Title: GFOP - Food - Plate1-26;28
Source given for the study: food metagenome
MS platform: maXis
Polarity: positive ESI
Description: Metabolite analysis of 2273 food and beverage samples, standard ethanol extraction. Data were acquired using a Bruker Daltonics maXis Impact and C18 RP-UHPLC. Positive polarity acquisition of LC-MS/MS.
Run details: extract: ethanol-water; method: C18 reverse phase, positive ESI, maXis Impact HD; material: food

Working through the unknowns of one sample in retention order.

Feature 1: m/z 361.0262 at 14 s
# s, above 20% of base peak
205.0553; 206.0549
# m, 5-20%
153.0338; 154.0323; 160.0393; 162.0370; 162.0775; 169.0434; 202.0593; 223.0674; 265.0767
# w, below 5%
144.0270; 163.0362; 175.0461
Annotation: Likely inorganic or metal-containing ion. This scan alone may not settle the call. (p = 0.78)

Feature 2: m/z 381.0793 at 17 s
# s, above 20% of base peak
202.0594 [C10H11NaO3+•]; 203.0522 [C6H12NaO6+]; 205.0679; 381.0780 [C15H18NaO10+ precursor]
# m, 5-20%
156.0356; 193.0592; 194.0701 [C12H11NaO+•]; 201.0527 [C10H10NaO3+]; 204.0579
# w, below 5%
141.0300 [C8H6NaO+]; 171.0400; 195.0697; 223.0658; 265.0750
Annotation: Best ion formula, uncertain: C15H18NaO10+. This scan alone may not settle the call. (p = 0.79)

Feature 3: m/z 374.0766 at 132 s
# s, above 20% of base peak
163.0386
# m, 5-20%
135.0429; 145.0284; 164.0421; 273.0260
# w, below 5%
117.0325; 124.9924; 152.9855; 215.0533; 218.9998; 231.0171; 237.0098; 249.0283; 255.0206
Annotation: Unknown.

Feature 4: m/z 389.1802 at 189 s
# s, above 20% of base peak
95.0853 [C7H11+]; 119.0849 [C9H11+]; 123.0803 [C8H11O+]; 135.1164 [C10H15+]; 147.1158 [C11H15+]; 149.0955 [C10H13O+]; 161.1326 [C12H17+]; 165.1280; 189.1274 [C13H17O+]; 207.1376 [C13H19O2+]; 208.1408
# m, 5-20%
121.1008 [C9H13+]; 209.1539 [C13H21O2+]; 227.1251
Annotation: Best ion formula, uncertain: C18H29O9+. (p = 0.54)

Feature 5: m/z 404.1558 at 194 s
# s, above 20% of base peak
137.0957 [C9H13O+]; 161.0956 [C11H13O+]; 165.0896; 175.0378 [C10H7O3+]; 207.0647 [C11H11O4+]
# m, 5-20%
107.0487 [C7H7O+]; 109.0997; 143.0845 [C11H11+]; 147.0797 [C10H11O+]; 162.0992; 179.1065 [C11H15O2+]; 189.0889; 207.1037 [C15H13N+•]; 208.0676
Annotation: Tentatively Sinapic acid O-glucoside, COc1cc(C=CC(=O)O)cc(OC)c1OC1OC(CO)C(O)C(O)C1O or a related isomer (C17H22O10, [M+NH4]+). This scan alone may not settle the call. (p = 0.50).
Chance of each structure for C17H22O10 [M+NH4]+: Sinapic acid O-glucoside, COc1cc(C=CC(=O)O)cc(OC)c1OC1OC(CO)C(O)C(O)C1O (35%); Sinapoylhexoside, COc1cc(C=CC(=O)OC2OC(CO)C(O)C(O)C2O)cc(OC)c1O (32%); not listed (33%)

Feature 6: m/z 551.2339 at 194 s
# s, above 20% of base peak
95.0844 [C7H11+]; 123.0798 [C8H11O+]; 137.0963 [C9H13O+]; 149.0964 [C10H13O+]; 161.0958 [C11H13O+]; 165.0894; 189.1270 [C13H17O+]; 207.1045; 207.1382 [C13H19O2+]; 209.1536 [C13H21O2+]; 549.2112; 551.2337 [C24H39O14+ precursor]
# m, 5-20%
147.1176; 208.1397
Annotation: Best ion formula, uncertain: C24H39O14+. (p = 0.54)

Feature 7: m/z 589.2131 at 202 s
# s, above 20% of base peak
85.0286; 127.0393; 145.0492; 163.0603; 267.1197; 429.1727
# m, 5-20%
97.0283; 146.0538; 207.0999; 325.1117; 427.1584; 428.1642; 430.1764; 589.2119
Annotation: Losses from the precursor: C6H10O5 to 427.1584. Fragments with one fitting formula: 127.0393 C6H7O3+, 97.0283 C5H5O2+, 85.0286 C4H5O2+.

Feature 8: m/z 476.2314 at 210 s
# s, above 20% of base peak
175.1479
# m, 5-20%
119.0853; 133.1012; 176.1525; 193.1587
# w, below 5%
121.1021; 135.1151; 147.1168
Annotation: Fragments with one fitting formula: 133.1012 C10H13+, 119.0853 C9H11+.
